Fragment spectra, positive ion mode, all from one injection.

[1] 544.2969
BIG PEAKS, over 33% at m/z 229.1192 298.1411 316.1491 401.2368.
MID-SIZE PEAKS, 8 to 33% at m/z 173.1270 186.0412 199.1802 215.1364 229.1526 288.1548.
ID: No confident match or formula. RT = 185 s

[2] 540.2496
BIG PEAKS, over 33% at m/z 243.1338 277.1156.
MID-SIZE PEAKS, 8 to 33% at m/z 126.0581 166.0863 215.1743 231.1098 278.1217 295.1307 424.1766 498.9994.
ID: Unassigned. RT = 189 s

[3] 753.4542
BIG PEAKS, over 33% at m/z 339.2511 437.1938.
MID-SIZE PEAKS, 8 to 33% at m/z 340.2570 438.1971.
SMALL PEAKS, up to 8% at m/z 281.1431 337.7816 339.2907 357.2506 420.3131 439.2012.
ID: Best ion formula, uncertain: C42H66NaO10+. Confidence 0.62. RT = 355 s.
Peak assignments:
m/z 339.2907 C21H39O3+
m/z 437.1938 C24H30NaO6+

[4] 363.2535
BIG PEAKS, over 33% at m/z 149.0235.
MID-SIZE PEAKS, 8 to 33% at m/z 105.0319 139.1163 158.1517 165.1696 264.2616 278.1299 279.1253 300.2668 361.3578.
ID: Best ion formula, uncertain: C22H35O4+. Confidence 0.71. RT = 509 s.
Peak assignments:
m/z 149.0235 C8H5O3+

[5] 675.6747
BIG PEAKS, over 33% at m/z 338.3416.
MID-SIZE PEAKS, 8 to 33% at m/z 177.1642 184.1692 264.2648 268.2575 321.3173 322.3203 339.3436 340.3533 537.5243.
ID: Possibly a dimer of the ion at 338.3416. Formula candidates: C44H87N2O2+, score 0.11. RT = 553 s

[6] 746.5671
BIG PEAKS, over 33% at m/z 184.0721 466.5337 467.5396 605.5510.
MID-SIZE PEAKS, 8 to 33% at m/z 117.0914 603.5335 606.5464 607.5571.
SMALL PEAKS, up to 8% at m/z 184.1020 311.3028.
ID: Best ion formula, uncertain: C41H81NO8P+. Class: Glycerophospholipids. Confidence 0.80. RT = 605 s.
Peak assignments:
m/z 117.0914 C6H13O2+
m/z 184.0721 C5H15NO4P+
m/z 466.5337 C32H68N+
m/z 603.5335 C39H71O4+
m/z 605.5510 C39H73O4+
m/z 606.5464 C38H72NO4+

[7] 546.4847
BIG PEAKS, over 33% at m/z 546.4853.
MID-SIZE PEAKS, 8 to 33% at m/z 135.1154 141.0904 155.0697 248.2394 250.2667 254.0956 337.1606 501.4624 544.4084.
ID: Best ion formula, uncertain: C33H65NNaO3+. Another ion of the same compound would help confirm this. RT = 637 s

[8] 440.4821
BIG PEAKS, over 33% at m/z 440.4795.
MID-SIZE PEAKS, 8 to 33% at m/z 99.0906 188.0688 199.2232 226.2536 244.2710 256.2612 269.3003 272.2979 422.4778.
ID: By mass alone: 99.0906 C5H11N2+. RT = 672 s

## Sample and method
Study organism: Pseudomonas aeruginosa group
MS platform: maXis
Run details: material: sputum culture in artificial CF medium; health: cystic fibrosis; setting: pH 85
Project: WinCF pH Experiments
MassIVE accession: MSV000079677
